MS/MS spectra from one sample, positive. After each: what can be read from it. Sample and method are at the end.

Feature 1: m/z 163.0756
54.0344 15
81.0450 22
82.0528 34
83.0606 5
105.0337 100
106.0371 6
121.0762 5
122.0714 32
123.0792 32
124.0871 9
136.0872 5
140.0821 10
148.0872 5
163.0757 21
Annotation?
Composition C10H11O2+; not identified further. May be an in-source fragment. tR 7.0 min.

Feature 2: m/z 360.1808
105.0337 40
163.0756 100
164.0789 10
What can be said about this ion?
[M+NH4]+ of C20H22O5; best candidate, uncertain: Di(propylene glycol) dibenzoate, CC(COCC(C)OC(=O)c1ccccc1)OC(=O)c1ccccc1. tR 7.0 min.
Annotated peaks: 105.0337 C7H5O+; 163.0756 C10H11O2+
Ranked candidates for C20H22O5 [M+NH4]+: Di(propylene glycol) dibenzoate, CC(COCC(C)OC(=O)c1ccccc1)OC(=O)c1ccccc1: 63%; 2-(2-benzoyloxypropoxy)propyl benzoate, CC(COC(=O)c1ccccc1)OCC(C)OC(=O)c1ccccc1: 14%; 2-(1-benzoyloxypropan-2-yloxy)propyl benzoate, CC(COC(=O)c1ccccc1)OC(C)COC(=O)c1ccccc1: 6%; 3-(3-benzoyloxypropoxy)propyl benzoate, O=C(OCCCOCCCOC(=O)c1ccccc1)c1ccccc1: 4%; not listed: 13%

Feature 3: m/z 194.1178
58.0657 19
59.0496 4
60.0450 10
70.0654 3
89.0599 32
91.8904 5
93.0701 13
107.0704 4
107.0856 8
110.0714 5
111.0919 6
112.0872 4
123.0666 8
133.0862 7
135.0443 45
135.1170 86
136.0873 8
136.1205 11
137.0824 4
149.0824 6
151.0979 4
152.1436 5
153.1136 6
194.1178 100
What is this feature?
Best ion formula, uncertain: C11H16NO2+. A better scan would help confirm this. tR 7.0 min.
Annotated peaks: 58.0657 C3H8N+; 59.0496 C3H7O+; 60.0450 C2H6NO+; 70.0654 C4H8N+; 93.0701 C7H9+; 107.0856 C8H11+ (loss of C3H5NO2); 135.0443 C8H7O2+ (loss of C3H9N); 135.1170 C10H15+ (loss of CHNO2); 194.1178 C11H16NO2+ (precursor)
Ranked candidates: (3-carboxyphenyl)methyl-trimethylazanium, C[N+](C)(C)Cc1cccc(C(=O)O)c1 as [M]+: 24%; (4-carboxyphenyl)methyl-trimethylazanium, C[N+](C)(C)Cc1ccc(C(=O)O)cc1 as [M]+: 13%; 1,3-Benzodioxolylbutanamine, CCC(N)Cc1ccc2c(c1)OCO2 as [M+H]+: 5%; not listed: 58%

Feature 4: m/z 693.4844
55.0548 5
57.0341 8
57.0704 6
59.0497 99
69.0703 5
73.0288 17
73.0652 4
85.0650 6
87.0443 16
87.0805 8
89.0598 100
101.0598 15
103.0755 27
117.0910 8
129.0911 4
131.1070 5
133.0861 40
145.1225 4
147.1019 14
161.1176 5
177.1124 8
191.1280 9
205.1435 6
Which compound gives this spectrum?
Best ion formula, uncertain: C32H70NO14+. The selected precursor is its M+1 isotope peak. tR 7.1 min.

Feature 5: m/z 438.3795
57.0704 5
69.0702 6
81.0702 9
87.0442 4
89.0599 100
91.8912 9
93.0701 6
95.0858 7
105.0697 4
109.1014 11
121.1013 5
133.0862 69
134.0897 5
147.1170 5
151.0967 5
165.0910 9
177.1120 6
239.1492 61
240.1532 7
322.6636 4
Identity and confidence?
Ion C23H52NO6+, likely [M+NH4]+ of C23H48O6; structure open. Likely class: Organooxygen compounds. tR 6.9 min.
Annotated peaks: 57.0704 C4H9+; 69.0702 C5H9+; 81.0702 C6H9+; 87.0442 C4H7O2+; 93.0701 C7H9+; 95.0858 C7H11+; 105.0697 C8H9+; 109.1014 C8H13+; 121.1013 C9H13+; 147.1170 C11H15+; 151.0967 C6H15O4+; 165.0910 C10H13O2+; 239.1492 C10H23O6+
Ranked candidates for C23H48O6 [M+NH4]+: 2-[2-[2-[2-(2-tridecoxyethoxy)ethoxy]ethoxy]ethoxy]ethanol, CCCCCCCCCCCCCOCCOCCOCCOCCOCCO: 13%; CCCCCCCCCCCC(C)OCCOCCOCCOCCOCCO (in silico): 8%; CCCCCCCC(CCCCC)OCCOCCOCCOCCOCCO: 3%; not listed: 76%

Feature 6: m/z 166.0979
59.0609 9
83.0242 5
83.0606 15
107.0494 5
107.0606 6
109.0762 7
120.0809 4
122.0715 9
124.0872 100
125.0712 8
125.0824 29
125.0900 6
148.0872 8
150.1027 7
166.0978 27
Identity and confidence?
Ion C8H12N3O+, likely [M+H]+ of C8H11N3O; structure open. tR 7.0 min.
Annotated peaks: 59.0609 C2H7N2+; 83.0242 C3H3N2O+ (loss of C5H9N); 83.0606 C4H7N2+ (loss of C4H5NO); 107.0494 C7H7O+ (loss of CH5N3); 107.0606 C6H7N2+ (loss of C2H5NO); 109.0762 C6H9N2+ (loss of C2H3NO); 122.0715 C6H8N3+ (loss of C2H4O); 124.0872 C6H10N3+ (loss of C2H2O); 125.0712 C6H9N2O+ (loss of C2H3N); 148.0872 C8H10N3+ (loss of H2O); 166.0978 C8H12N3O+ (precursor)
Ranked candidates for C8H11N3O [M+H]+: N-(2,5-dimethylpyrimidin-4-yl)acetamide, CC(=O)Nc1nc(C)ncc1C (in silico): 9%; CC(=O)Nc1cnc(C)nc1C (in silico): 4%; CC(=O)Nc1nc(C)cnc1C (in silico): 4%; not listed: 83%

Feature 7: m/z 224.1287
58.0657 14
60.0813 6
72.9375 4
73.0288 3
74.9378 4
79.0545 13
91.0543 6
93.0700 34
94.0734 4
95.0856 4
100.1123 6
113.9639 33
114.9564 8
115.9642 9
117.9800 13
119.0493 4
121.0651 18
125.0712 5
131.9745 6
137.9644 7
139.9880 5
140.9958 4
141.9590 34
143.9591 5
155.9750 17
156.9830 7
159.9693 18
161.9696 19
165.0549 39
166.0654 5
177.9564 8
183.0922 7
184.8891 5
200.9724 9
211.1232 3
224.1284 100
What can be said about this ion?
Best ion formula, uncertain: C12H18NO3+. tR 7.0 min.

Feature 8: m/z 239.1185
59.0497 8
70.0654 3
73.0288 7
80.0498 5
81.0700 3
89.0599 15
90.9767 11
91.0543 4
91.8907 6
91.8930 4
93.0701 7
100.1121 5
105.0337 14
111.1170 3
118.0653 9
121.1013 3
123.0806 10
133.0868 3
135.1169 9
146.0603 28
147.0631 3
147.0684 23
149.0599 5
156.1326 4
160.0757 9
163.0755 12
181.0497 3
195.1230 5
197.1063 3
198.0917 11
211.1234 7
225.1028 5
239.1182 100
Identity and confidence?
Best ion formula, uncertain: C15H15N2O+. A better scan would help confirm this. tR 7.1 min.
Annotated peaks: 59.0497 C3H7O+; 70.0654 C4H8N+; 80.0498 C5H6N+; 81.0700 C6H9+; 91.0543 C7H7+; 93.0701 C7H9+; 105.0337 C7H5O+; 118.0653 C8H8N+; 123.0806 C8H11O+; 146.0603 C9H8NO+ (loss of C6H7N); 147.0684 C9H9NO+•; 160.0757 C10H10NO+ (loss of C5H5N); 198.0917 C13H12NO+ (loss of C2H3N); 211.1234 C14H15N2+ (loss of CO); 225.1028 C14H13N2O+ (loss of CH2); 239.1182 C15H15N2O+ (precursor)

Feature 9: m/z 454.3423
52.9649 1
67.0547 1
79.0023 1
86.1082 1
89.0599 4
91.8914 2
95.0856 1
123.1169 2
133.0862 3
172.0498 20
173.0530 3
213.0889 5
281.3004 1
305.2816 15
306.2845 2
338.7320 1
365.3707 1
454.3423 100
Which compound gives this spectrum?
Small ions: 133.0862 C6H13O3+, 123.1169 C9H15+, 95.0856 C7H11+, 89.0599 C4H9O2+, 67.0547 C5H7+. tR 6.9 min.

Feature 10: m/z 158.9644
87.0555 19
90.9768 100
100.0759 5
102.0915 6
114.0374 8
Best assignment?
Likely inorganic or metal-containing ion. A better scan would help confirm this. tR 6.9 min.

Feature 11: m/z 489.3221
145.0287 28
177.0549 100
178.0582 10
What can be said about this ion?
Best ion formula, uncertain: C29H45O6+. tR 6.9 min.
Annotated peaks: 145.0287 C9H5O2+; 177.0549 C10H9O3+

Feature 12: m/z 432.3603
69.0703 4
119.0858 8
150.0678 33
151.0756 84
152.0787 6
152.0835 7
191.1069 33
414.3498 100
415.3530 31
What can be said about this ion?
Losses from the precursor: H2O to 414.3498. Formula candidates: C26H46N3O2+ (85% of fragment height). Top candidate: [M+H]+ of C26H45N3O2. Under C26H46N3O2+: assigned ions: 414.3498 C26H44N3O+, 191.1069 C12H15O2+, 151.0756 C9H11O2+, 119.0858 C9H11+, 69.0703 C5H9+. tR 7.0 min.

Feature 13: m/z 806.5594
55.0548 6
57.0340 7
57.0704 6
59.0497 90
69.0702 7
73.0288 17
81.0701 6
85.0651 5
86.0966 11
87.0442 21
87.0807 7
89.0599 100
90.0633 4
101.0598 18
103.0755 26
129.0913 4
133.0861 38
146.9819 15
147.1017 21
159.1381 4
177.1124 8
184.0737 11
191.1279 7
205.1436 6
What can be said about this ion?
Small ions: 147.1017 C7H15O3+, 133.0861 C6H13O3+, 103.0755 C5H11O2+, 101.0598 C5H9O2+, 89.0599 C4H9O2+, 87.0807 C5H11O+, 87.0442 C4H7O2+, 86.0966 C5H12N+, 81.0701 C6H9+, 73.0288 C3H5O2+, 69.0702 C5H9+, 59.0497 C3H7O+, 57.0704 C4H9+, 57.0340 C3H5O+, 55.0548 C4H7+. tR 7.1 min.

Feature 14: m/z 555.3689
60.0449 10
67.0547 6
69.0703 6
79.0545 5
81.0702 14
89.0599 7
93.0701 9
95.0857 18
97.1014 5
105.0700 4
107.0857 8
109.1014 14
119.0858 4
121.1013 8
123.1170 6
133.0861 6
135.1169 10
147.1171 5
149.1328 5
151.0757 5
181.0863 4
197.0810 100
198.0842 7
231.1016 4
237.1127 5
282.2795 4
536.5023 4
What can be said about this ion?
Composition C34H51O6+; not identified further. A better scan would help confirm this. tR 7.0 min.
Annotated peaks: 67.0547 C5H7+; 69.0703 C5H9+; 79.0545 C6H7+; 81.0702 C6H9+; 93.0701 C7H9+; 95.0857 C7H11+; 97.1014 C7H13+; 105.0700 C8H9+; 107.0857 C8H11+; 109.1014 C8H13+; 119.0858 C9H11+; 121.1013 C9H13+; 123.1170 C9H15+; 135.1169 C10H15+; 147.1171 C11H15+; 149.1328 C11H17+; 151.0757 C9H11O2+; 181.0863 C10H13O3+; 197.0810 C10H13O4+; 231.1016 C14H15O3+; 237.1127 C13H17O4+

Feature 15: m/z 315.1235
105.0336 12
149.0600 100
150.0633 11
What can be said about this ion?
[M+H]+ of C18H18O5, probably Diethylene glycol dibenzoate, O=C(OCCOCCOC(=O)c1ccccc1)c1ccccc1. tR 6.9 min.
Annotated peaks: 105.0336 C7H5O+ benzoyl; 149.0600 C9H9O2+ (piece *CCOC(=O)c1ccccc1)
Ranked candidates for C18H18O5 [M+H]+: Diethylene glycol dibenzoate, O=C(OCCOCCOC(=O)c1ccccc1)c1ccccc1: 84%; not listed: 16%

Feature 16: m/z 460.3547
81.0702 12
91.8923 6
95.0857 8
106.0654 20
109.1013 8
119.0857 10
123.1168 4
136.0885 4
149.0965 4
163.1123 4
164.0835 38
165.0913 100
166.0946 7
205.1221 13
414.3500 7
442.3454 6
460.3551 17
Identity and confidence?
Formula candidates: C25H51NO4P+ (92% of fragment height); C27H46N3O3+ (84% of fragment height). Top candidate: [M+H]+ of C25H50NO4P. Under C25H51NO4P+: fragment formulas: 442.3454 C25H49NO3P+, 163.1123 C11H15O+, 149.0965 C10H13O+, 123.1168 C9H15+, 119.0857 C9H11+, 109.1013 C8H13+, 106.0654 C7H8N+, 95.0857 C7H11+, 81.0702 C6H9+. tR 7.0 min.

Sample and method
Sample origin: Mus musculus
MS platform: Q Exactive
Method: C18 positive mode DDA Q Exactive
Material: feces
Project: Maternal Infant Mouse Antibiotics
